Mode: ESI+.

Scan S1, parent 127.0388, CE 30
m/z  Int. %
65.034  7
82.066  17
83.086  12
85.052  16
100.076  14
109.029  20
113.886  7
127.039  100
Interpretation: Ion formula C6H7O3+; adduct and structure open. Eluted at 1791 s.

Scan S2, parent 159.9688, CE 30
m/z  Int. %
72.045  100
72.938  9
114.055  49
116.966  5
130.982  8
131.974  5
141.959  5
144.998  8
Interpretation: Likely inorganic or metal-containing ion. A better scan would help confirm this. Estimated probability 0.78. Eluted at 1791 s.

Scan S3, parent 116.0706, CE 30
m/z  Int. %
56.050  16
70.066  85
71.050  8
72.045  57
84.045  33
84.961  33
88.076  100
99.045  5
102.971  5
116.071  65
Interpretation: C5H10NO2+; most likely C5H9NO2 as [M+H]+. No structure assigned. Estimated probability 0.77. Eluted at 1793 s.
Fragment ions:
  56.050 C3H6N+ loss of C2H4O2
  70.066 C4H8N+ loss of CH2O2
  71.050 C4H7O+ loss of CH3NO
  72.045 C3H6NO+ loss of C2H4O
  84.045 C4H6NO+ loss of CH4O
  88.076 C4H10NO+ loss of CO
  99.045 C5H7O2+ loss of NH3
  116.071 C5H10NO2+ (precursor)

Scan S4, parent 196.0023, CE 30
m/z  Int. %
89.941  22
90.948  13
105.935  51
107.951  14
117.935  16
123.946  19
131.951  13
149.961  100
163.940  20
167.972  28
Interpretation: Likely inorganic or metal-containing ion. Estimated probability 0.80. Eluted at 1793 s.

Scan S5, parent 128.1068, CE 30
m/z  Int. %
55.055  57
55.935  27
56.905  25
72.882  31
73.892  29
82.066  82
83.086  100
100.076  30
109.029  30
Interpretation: C7H14NO+; most likely C7H13NO as [M+H]+. No structure assigned. Estimated probability 0.86. Eluted at 1793 s.
Fragment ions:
  55.055 C4H7+ loss of C3H7NO
  82.066 C5H8N+ loss of C2H6O
  83.086 C6H11+ loss of CH3NO
  100.076 C5H10NO+ loss of C2H4
Possible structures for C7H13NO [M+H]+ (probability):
  N-Cyclohexylformamide, O=CNC1CCCCC1: 25%
  Cyclohexanecarboxamide, NC(=O)C1CCCCC1: 4%
  not listed: 71%

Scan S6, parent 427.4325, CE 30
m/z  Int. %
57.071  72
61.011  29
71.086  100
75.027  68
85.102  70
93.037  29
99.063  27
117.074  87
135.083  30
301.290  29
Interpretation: Low-mass fragments fit 85.102 C6H13+. Eluted at 1793 s.

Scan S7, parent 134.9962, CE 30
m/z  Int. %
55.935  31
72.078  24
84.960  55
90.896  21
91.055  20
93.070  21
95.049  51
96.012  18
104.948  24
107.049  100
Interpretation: Unknown. Eluted at 1793 s.

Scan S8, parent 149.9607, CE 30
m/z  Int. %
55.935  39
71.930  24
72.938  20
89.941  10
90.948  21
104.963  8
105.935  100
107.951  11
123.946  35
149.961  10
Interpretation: Likely inorganic or metal-containing ion. Estimated probability 0.80. Eluted at 1794 s.

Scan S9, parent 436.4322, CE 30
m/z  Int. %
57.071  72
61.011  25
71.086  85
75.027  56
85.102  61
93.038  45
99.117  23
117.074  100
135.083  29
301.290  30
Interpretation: Low-mass fragments fit 99.117 C7H15+, 85.102 C6H13+. Eluted at 1795 s.

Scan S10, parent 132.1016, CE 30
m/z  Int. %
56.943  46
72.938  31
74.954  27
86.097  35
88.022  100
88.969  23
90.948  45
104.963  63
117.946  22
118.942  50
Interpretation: Ion formula C6H14NO2+; adduct and structure open. Some main peaks are unassigned, so the spectrum may be mixed. Eluted at 1795 s.

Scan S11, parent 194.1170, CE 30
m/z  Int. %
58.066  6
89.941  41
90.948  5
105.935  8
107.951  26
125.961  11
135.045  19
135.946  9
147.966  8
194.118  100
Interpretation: Tentative composition C11H16NO2+. Eluted at 1796 s.

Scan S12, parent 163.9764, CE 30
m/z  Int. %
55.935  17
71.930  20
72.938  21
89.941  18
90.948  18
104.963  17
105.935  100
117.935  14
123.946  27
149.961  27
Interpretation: Likely inorganic or metal-containing ion. Estimated probability 0.80. Eluted at 1796 s.

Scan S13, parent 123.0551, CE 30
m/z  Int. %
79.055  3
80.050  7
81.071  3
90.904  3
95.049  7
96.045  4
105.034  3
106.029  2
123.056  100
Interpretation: Ion formula C6H7N2O+; adduct and structure open. Eluted at 1796 s.

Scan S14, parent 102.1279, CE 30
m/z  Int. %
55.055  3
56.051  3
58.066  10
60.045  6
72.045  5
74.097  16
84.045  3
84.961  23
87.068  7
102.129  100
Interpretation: Tentative composition C6H16N+. Eluted at 1799 s.

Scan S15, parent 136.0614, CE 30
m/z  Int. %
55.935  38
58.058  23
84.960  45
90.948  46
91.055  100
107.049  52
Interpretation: Tentative composition C5H6N5+. Eluted at 1799 s.

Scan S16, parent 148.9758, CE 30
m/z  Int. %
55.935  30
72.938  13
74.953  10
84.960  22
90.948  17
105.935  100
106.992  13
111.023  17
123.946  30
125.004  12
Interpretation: Likely inorganic or metal-containing ion. Estimated probability 0.80. Eluted at 1799 s.

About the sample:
Organism or sample type: Homo sapiens
Acquired on: Agilent 6545 QTOF
Extract: 80% methanol
Genotype: control (empty vector)
Material: breast cancer cells
Strain: MDA-MB-231
Sample: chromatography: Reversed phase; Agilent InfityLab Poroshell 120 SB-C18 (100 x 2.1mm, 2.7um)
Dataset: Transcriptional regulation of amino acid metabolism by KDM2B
